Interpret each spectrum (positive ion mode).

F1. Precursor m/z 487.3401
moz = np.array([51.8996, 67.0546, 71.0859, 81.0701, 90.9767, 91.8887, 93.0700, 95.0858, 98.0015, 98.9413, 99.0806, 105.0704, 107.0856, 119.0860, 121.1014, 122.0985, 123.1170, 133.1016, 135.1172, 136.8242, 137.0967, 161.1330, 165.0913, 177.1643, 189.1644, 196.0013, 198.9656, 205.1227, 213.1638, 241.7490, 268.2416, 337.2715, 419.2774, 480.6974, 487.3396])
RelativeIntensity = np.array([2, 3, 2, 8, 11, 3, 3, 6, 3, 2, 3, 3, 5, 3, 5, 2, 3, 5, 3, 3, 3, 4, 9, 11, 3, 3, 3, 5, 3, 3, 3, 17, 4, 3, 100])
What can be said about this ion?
Losses from the precursor: C5H8 to 419.2774. Fragments with one fitting formula: 161.1330 C12H17+, 137.0967 C9H13O+, 135.1172 C10H15+, 133.1016 C10H13+, 123.1170 C9H15+, 121.1014 C9H13+, 119.0860 C9H11+, 107.0856 C8H11+, 105.0704 C8H9+, 99.0806 C6H11O+, 95.0858 C7H11+, 93.0700 C7H9+, 81.0701 C6H9+, 71.0859 C5H11+, 67.0546 C5H7+. Retention 5.4 min.

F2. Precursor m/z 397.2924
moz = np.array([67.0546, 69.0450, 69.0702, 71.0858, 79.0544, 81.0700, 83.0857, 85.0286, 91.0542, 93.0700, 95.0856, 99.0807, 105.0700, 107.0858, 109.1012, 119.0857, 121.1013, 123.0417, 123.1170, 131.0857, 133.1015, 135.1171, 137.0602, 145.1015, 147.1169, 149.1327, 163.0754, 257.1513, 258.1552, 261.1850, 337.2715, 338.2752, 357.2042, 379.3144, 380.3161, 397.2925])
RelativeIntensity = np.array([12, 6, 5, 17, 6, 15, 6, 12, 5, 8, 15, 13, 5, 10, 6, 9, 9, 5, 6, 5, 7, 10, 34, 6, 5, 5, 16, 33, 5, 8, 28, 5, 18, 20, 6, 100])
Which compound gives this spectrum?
Losses from the precursor: C2H4O2 to 337.2715. Fragments with one fitting formula: 149.1327 C11H17+, 147.1169 C11H15+, 145.1015 C11H13+, 137.0602 C8H9O2+, 135.1171 C10H15+, 133.1015 C10H13+, 131.0857 C10H11+, 123.1170 C9H15+, 121.1013 C9H13+, 119.0857 C9H11+, 109.1012 C8H13+, 107.0858 C8H11+, 105.0700 C8H9+, 99.0807 C6H11O+, 95.0856 C7H11+, 93.0700 C7H9+, 91.0542 C7H7+, 85.0286 C4H5O2+, 83.0857 C6H11+, 81.0700 C6H9+, 79.0544 C6H7+, 71.0858 C5H11+, 69.0702 C5H9+, 69.0450 C3H5N2+, 67.0546 C5H7+. Ranked ion formulas (unconfirmed): C19H37N6O3+ (81% of fragment height). Retention 5.4 min.

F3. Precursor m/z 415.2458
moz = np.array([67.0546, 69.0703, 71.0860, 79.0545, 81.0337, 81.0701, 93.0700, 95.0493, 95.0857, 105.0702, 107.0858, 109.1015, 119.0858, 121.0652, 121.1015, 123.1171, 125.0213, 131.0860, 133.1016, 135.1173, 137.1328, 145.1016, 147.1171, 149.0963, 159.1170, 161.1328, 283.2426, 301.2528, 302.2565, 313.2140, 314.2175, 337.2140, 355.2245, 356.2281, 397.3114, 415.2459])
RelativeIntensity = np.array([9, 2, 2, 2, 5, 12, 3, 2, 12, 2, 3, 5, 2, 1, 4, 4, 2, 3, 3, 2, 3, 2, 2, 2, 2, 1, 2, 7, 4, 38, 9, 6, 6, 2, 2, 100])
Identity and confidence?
Likely formula C23H36O5 ([M+Na]+, ion C23H36NaO5+). Retention 5.4 min.
Peaks: 415.2459 precursor | 355.2245 C21H32NaO3+ | 337.2140 C21H30NaO2+ | 313.2140 C19H30NaO2+ | 301.2528 C21H33O+ | 283.2426 C21H31+ | 159.1170 C12H15+ | 149.0963 C10H13O+ | 147.1171 C11H15+ | 145.1016 C11H13+ | 137.1328 C10H17+ | 135.1173 C10H15+ | 133.1016 C10H13+ | 131.0860 C10H11+ | 125.0213 C4H6NaO3+ | 123.1171 C9H15+ | 121.1015 C9H13+ | 119.0858 C9H11+ | 109.1015 C8H13+ | 107.0858 C8H11+ | 105.0702 C8H9+ | 95.0857 C7H11+ | 95.0493 C6H7O+ | 93.0700 C7H9+ | 81.0701 C6H9+ | 81.0337 C5H5O+ | 79.0545 C6H7+ | 71.0860 C5H11+ | 69.0703 C5H9+ | 67.0546 C5H7+

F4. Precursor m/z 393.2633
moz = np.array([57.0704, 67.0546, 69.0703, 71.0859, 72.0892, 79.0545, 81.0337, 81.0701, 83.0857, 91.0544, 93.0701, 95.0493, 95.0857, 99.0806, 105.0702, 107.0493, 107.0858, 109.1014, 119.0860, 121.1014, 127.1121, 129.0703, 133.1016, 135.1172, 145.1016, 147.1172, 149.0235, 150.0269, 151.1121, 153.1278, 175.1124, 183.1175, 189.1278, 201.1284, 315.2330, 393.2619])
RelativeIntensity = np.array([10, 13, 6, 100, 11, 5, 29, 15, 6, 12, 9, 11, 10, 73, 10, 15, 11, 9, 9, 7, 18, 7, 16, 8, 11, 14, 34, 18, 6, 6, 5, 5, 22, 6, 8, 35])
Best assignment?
Best ion formula, uncertain: C21H38NaO5+. This scan alone may not settle the call. Retention 5.5 min.
Peaks: 393.2619 precursor | 315.2330 C21H31O2+ | 201.1284 C14H17O+ | 189.1278 C13H17O+ | 183.1175 C14H15+ | 175.1124 C12H15O+ | 153.1278 C10H17O+ | 151.1121 C10H15O+ | 147.1172 C11H15+ | 145.1016 C11H13+ | 135.1172 C10H15+ | 133.1016 C10H13+ | 129.0703 C10H9+ | 127.1121 C8H15O+ | 121.1014 C9H13+ | 119.0860 C9H11+ | 109.1014 C8H13+ | 107.0858 C8H11+ | 107.0493 C7H7O+ | 105.0702 C8H9+ | 99.0806 C6H11O+ | 95.0857 C7H11+ | 95.0493 C6H7O+ | 93.0701 C7H9+ | 91.0544 C7H7+ | 83.0857 C6H11+ | 81.0701 C6H9+ | 81.0337 C5H5O+ | 79.0545 C6H7+ | 71.0859 C5H11+ | 69.0703 C5H9+ | 67.0546 C5H7+ | 57.0704 C4H9+

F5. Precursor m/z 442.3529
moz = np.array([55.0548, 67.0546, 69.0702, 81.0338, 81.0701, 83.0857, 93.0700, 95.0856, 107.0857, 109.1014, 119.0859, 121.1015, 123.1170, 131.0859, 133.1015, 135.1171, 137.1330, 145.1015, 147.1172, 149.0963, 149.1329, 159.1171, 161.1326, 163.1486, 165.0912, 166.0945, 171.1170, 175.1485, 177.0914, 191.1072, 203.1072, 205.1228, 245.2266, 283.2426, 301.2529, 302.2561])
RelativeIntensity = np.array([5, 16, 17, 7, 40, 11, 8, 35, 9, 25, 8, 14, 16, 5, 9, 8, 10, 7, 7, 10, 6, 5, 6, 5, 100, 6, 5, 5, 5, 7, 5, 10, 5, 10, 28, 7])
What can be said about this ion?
Ranked ion formulas (unconfirmed): C25H48NO5+ (90% of fragment height). If C25H48NO5+: fragments: 205.1228 C13H17O2+, 203.1072 C13H15O2+, 191.1072 C12H15O2+, 177.0914 C11H13O2+, 175.1485 C13H19+, 171.1170 C13H15+, 165.0912 C10H13O2+, 163.1486 C12H19+, 161.1326 C12H17+, 159.1171 C12H15+, 149.1329 C11H17+, 149.0963 C10H13O+, 147.1172 C11H15+, 145.1015 C11H13+, 137.1330 C10H17+, 135.1171 C10H15+, 133.1015 C10H13+, 131.0859 C10H11+, 123.1170 C9H15+, 121.1015 C9H13+, 119.0859 C9H11+, 109.1014 C8H13+, 107.0857 C8H11+, 95.0856 C7H11+, 93.0700 C7H9+, 83.0857 C6H11+, 81.0701 C6H9+, 81.0338 C5H5O+, 69.0702 C5H9+, 67.0546 C5H7+, 55.0548 C4H7+. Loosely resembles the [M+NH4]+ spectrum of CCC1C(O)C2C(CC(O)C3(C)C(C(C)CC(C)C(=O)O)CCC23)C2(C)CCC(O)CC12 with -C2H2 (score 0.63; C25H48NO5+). Retention 5.5 min.

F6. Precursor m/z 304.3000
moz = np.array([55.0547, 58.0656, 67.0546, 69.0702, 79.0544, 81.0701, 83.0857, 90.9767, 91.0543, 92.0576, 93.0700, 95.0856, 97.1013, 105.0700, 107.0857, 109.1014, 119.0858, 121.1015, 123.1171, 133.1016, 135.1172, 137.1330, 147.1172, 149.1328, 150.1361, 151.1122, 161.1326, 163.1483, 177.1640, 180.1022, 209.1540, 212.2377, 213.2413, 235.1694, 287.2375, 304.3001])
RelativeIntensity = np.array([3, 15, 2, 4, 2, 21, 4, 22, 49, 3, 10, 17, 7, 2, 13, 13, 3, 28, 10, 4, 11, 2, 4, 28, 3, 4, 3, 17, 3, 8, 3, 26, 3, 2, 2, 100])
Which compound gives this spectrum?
[M]+ of C21H38N; a weak lead is Benzododecinium, CCCCCCCCCCCC[N+](C)(C)Cc1ccccc1 or something close to it. This scan alone may not settle the call. Retention 5.5 min.
Ranked candidates for C21H38N [M]+: Benzododecinium, CCCCCCCCCCCC[N+](C)(C)Cc1ccccc1 0.68 | not listed 0.32
Peaks: 304.3001 precursor | 212.2377 C14H30N+ | 177.1640 C13H21+ | 163.1483 C12H19+ | 161.1326 C12H17+ | 149.1328 C11H17+ | 147.1172 C11H15+ | 137.1330 C10H17+ | 135.1172 C10H15+ | 133.1016 C10H13+ | 123.1171 C9H15+ | 121.1015 C9H13+ | 119.0858 C9H11+ | 109.1014 C8H13+ | 107.0857 C8H11+ | 105.0700 C8H9+ | 97.1013 C7H13+ | 95.0856 C7H11+ | 93.0700 C7H9+ | 91.0543 C7H7+ | 83.0857 C6H11+ | 81.0701 C6H9+ | 79.0544 C6H7+ | 69.0702 C5H9+ | 67.0546 C5H7+ | 58.0656 C3H8N+ | 55.0547 C4H7+

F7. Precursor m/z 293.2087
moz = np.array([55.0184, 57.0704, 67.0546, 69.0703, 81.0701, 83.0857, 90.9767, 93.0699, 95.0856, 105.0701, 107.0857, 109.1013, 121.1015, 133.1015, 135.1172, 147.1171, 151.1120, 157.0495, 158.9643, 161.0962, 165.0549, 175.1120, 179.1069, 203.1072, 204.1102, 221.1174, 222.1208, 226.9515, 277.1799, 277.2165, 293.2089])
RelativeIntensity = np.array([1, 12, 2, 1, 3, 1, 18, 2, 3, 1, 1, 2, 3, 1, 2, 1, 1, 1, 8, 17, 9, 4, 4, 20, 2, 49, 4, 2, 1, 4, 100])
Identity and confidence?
Composition C16H30NaO3+; not identified further. Another ion of the same compound would help confirm this. Retention 5.5 min.

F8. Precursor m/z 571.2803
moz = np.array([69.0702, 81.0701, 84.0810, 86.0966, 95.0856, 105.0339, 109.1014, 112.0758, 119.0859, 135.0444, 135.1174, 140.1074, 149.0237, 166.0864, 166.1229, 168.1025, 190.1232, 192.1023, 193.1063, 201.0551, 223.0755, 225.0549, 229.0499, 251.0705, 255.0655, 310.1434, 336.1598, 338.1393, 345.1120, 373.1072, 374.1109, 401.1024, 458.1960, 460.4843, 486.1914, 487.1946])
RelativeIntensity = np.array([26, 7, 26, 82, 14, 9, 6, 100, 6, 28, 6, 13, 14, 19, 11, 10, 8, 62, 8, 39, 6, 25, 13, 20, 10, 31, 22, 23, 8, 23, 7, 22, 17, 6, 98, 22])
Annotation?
[M+H]+ of C34H38N2O6; a weak lead is O=C(C=CC1C(C(=O)N2CCCCC2)C(C=Cc2ccc3c(c2)OCO3)C1c1ccc2c(c1)OCO2)N1CCCCC1 or something close to it. Retention 5.5 min.
Ranked candidates for C34H38N2O6 [M+H]+: O=C(C1C=CC(c2ccc3c(c2)OCO3)C(C=Cc2ccc3c(c2)OCO3)C1C(=O)N1CCCCC1)N1CCCCC1 0.14 | O=C(C1C=CC(c2ccc3c(c2)OCO3)C(C(=O)N2CCCCC2)C1C=Cc1ccc2c(c1)OCO2)N1CCCCC1 0.05 | O=C(C=CC1C(C(=O)N2CCCCC2)C(C=Cc2ccc3c(c2)OCO3)C1c1ccc2c(c1)OCO2)N1CCCCC1 0.03 | O=C(C=CC1C(C(=O)N2CCCCC2)C=CC(c2ccc3c(c2)OCO3)C1c1ccc2c(c1)OCO2)N1CCCCC1 0.03 | not listed 0.75
Peaks: 486.1914 C29H28NO6+ | 458.1960 C28H28NO5+ | 401.1024 C24H17O6+ | 373.1072 C23H17O5+ | 345.1120 C22H17O4+ | 338.1393 C20H20NO4+ | 336.1598 C21H22NO3+ | 310.1434 C19H20NO3+ | 255.0655 C15H11O4+ | 251.0705 C16H11O3+ | 229.0499 C13H9O4+ | 225.0549 C14H9O3+ | 223.0755 C15H11O2+ | 201.0551 C12H9O3+ | 192.1023 C11H14NO2+ | 190.1232 C12H16NO+ | 168.1025 C9H14NO2+ | 166.1229 C10H16NO+ | 166.0864 C9H12NO2+ | 149.0237 C8H5O3+ | 140.1074 C8H14NO+ | 135.1174 C10H15+ | 135.0444 C8H7O2+ | 119.0859 C9H11+ | 112.0758 C6H10NO+ | 109.1014 C8H13+ | 105.0339 C7H5O+ | 95.0856 C7H11+ | 86.0966 C5H12N+ | 84.0810 C5H10N+ | 81.0701 C6H9+ | 69.0702 C5H9+

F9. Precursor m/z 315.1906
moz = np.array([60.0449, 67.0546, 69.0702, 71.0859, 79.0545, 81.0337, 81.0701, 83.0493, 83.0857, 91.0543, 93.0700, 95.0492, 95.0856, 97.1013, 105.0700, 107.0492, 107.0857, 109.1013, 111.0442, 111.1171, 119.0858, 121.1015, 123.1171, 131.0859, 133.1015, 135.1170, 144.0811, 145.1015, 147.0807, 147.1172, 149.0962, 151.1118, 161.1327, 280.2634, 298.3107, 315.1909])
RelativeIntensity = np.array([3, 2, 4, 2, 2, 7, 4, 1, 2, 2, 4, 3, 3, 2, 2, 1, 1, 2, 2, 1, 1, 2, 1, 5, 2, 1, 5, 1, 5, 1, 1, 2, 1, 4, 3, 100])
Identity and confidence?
Fragments with one fitting formula: 161.1327 C12H17+, 151.1118 C10H15O+, 149.0962 C10H13O+, 147.1172 C11H15+, 145.1015 C11H13+, 144.0811 C10H10N+, 135.1170 C10H15+, 133.1015 C10H13+, 131.0859 C10H11+, 123.1171 C9H15+, 121.1015 C9H13+, 119.0858 C9H11+, 111.1171 C8H15+, 111.0442 C6H7O2+, 109.1013 C8H13+, 107.0857 C8H11+, 107.0492 C7H7O+, 105.0700 C8H9+, 97.1013 C7H13+, 95.0856 C7H11+, 95.0492 C6H7O+, 93.0700 C7H9+, 91.0543 C7H7+, 83.0857 C6H11+, 83.0493 C5H7O+, 81.0701 C6H9+, 81.0337 C5H5O+, 79.0545 C6H7+, 71.0859 C5H11+, 69.0702 C5H9+, 67.0546 C5H7+, 60.0449 C2H6NO+. Possible markers: 91.0543 (benzyl or tropylium). Ranked ion formulas (unconfirmed): C15H27N2O5+ (89% of fragment height). Retention 5.5 min.

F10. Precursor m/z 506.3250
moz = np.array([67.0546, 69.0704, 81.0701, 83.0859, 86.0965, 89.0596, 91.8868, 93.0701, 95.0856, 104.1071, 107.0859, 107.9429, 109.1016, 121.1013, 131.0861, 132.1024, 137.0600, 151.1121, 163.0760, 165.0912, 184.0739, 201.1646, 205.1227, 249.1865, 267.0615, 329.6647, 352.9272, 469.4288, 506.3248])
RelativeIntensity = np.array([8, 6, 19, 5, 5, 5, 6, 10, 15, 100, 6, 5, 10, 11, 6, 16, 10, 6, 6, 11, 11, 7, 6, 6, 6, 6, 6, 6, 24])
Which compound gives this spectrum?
Best ion formula, uncertain: C30H45NNaO4+. Another ion of the same compound would help confirm this. Retention 5.5 min.
Peaks: 506.3248 precursor | 205.1227 C13H17O2+ | 201.1646 C15H21+ | 184.0739 C10H11NNaO+ | 165.0912 C10H13O2+ | 163.0760 C10H11O2+ | 151.1121 C10H15O+ | 137.0600 C8H9O2+ | 132.1024 C6H14NO2+ | 131.0861 C10H11+ | 121.1013 C9H13+ | 109.1016 C8H13+ | 107.0859 C8H11+ | 104.1071 C5H14NO+ | 95.0856 C7H11+ | 93.0701 C7H9+ | 86.0965 C5H12N+ | 83.0859 C6H11+ | 81.0701 C6H9+ | 69.0704 C5H9+ | 67.0546 C5H7+

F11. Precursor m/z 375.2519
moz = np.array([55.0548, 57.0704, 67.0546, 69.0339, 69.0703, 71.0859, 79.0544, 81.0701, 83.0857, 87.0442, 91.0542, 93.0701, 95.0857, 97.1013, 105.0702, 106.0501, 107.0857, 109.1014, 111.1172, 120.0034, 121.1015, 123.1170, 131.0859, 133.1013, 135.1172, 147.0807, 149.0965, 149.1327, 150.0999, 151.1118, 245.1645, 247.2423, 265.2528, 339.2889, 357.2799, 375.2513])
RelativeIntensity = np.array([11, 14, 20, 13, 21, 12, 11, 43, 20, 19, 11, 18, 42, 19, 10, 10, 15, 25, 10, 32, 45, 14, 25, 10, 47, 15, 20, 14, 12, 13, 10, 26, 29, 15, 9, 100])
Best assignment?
Fragments with one fitting formula: 151.1118 C10H15O+, 149.1327 C11H17+, 149.0965 C10H13O+, 135.1172 C10H15+, 133.1013 C10H13+, 131.0859 C10H11+, 123.1170 C9H15+, 121.1015 C9H13+, 111.1172 C8H15+, 109.1014 C8H13+, 107.0857 C8H11+, 106.0501 C3H8NO3+, 105.0702 C8H9+, 97.1013 C7H13+, 95.0857 C7H11+, 93.0701 C7H9+, 91.0542 C7H7+, 87.0442 C4H7O2+, 83.0857 C6H11+, 81.0701 C6H9+, 79.0544 C6H7+, 71.0859 C5H11+, 69.0703 C5H9+, 69.0339 C4H5O+, 67.0546 C5H7+, 57.0704 C4H9+, 55.0548 C4H7+. Possible markers: 91.0542 (benzyl or tropylium). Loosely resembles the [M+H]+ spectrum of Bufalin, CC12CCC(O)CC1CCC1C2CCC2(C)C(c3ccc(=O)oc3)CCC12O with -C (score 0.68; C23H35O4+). Retention 5.5 min.

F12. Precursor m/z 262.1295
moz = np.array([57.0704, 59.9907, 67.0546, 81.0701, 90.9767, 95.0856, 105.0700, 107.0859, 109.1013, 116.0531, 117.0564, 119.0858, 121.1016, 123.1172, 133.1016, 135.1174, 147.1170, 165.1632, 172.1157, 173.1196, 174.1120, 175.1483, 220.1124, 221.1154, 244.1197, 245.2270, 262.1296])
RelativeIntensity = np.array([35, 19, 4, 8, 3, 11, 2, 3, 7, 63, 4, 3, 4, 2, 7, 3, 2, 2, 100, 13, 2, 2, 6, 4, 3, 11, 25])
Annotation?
Likely formula C12H23NOS2 ([M+H]+, ion C12H24NOS2+). Retention 5.5 min.
Ranked candidates for C12H23NOS2 [M+H]+: CCCCN(CCCC)C(=S)SCC(C)=O (in silico) 0.15 | CCCCN(CCCC)C(=S)SCC1CO1 (in silico) 0.03 | not listed 0.82
Peaks: 262.1296 precursor | 172.1157 C9H18NS+ | 133.1016 C10H13+ | 116.0531 C5H10NS+ | 109.1013 C8H13+ | 95.0856 C7H11+ | 81.0701 C6H9+ | 59.9907 CH2NS+ | 57.0704 C4H9+

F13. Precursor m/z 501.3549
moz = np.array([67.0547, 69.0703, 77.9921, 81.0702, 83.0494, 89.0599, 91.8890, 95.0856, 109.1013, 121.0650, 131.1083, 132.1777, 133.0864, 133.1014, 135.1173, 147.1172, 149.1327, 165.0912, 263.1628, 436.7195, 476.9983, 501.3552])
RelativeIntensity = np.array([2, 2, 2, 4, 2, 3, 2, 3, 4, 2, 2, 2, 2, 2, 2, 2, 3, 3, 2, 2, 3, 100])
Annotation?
Likely formula C29H50O5 ([M+Na]+, ion C29H50NaO5+). Another ion of the same compound would help confirm this. Retention 5.6 min.
Peaks: 501.3552 precursor | 263.1628 C14H24NaO3+ | 165.0912 C10H13O2+ | 149.1327 C11H17+ | 147.1172 C11H15+ | 135.1173 C10H15+ | 133.1014 C10H13+ | 121.0650 C8H9O+ | 109.1013 C8H13+ | 95.0856 C7H11+ | 83.0494 C5H7O+ | 81.0702 C6H9+ | 69.0703 C5H9+ | 67.0547 C5H7+

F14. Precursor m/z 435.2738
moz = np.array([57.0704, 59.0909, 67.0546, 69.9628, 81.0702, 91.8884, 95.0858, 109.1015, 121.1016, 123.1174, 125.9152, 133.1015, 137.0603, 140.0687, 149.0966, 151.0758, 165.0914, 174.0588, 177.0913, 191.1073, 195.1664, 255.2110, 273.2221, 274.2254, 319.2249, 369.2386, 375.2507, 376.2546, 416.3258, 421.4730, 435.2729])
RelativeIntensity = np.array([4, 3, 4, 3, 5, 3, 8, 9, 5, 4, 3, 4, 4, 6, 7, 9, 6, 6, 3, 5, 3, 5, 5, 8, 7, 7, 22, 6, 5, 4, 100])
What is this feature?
Losses from the precursor: C6H10O5 to 273.2221, C6H12O6 to 255.2110. Fragments with one fitting formula: 151.0758 C9H11O2+, 149.0966 C10H13O+, 137.0603 C8H9O2+, 133.1015 C10H13+, 123.1174 C9H15+, 121.1016 C9H13+, 109.1015 C8H13+, 95.0858 C7H11+, 81.0702 C6H9+, 67.0546 C5H7+, 57.0704 C4H9+. Retention 5.6 min.

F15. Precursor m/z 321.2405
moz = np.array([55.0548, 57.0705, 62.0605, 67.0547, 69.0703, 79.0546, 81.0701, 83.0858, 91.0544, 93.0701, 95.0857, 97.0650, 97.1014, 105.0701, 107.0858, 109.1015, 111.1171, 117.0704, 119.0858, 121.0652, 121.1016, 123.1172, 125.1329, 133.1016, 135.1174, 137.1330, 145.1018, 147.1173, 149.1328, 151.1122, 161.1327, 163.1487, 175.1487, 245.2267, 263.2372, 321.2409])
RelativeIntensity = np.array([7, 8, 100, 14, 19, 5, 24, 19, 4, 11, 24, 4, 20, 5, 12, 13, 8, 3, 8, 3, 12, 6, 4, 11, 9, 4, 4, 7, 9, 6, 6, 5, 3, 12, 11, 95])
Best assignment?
Composition C18H34NaO3+; not identified further. Retention 5.6 min.
Ranked candidates for C18H34O3 [M+Na]+: FA 18:1+1O, CCCCCCCCC1OC1CCCCCCCC(=O)O 0.28 | not listed 0.72
Peaks: 321.2409 precursor | 263.2372 C18H31O+ | 245.2267 C18H29+ | 163.1487 C12H19+ | 161.1327 C12H17+ | 151.1122 C10H15O+ | 149.1328 C11H17+ | 147.1173 C11H15+ | 135.1174 C10H15+ | 133.1016 C10H13+ | 123.1172 C9H15+ | 121.1016 C9H13+ | 119.0858 C9H11+ | 111.1171 C8H15+ | 109.1015 C8H13+ | 107.0858 C8H11+ | 105.0701 C8H9+ | 97.1014 C7H13+ | 95.0857 C7H11+ | 93.0701 C7H9+ | 83.0858 C6H11+ | 81.0701 C6H9+ | 79.0546 C6H7+ | 69.0703 C5H9+ | 67.0547 C5H7+ | 57.0705 C4H9+ | 55.0548 C4H7+

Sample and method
Organism or sample type: Homo sapiens
Mass spectrometer: Q Exactive
Material form: lyophilized
Method: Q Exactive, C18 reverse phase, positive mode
Extract: methanol-water (1:1)
Material: feces
Treatment: omnivore diet
Project: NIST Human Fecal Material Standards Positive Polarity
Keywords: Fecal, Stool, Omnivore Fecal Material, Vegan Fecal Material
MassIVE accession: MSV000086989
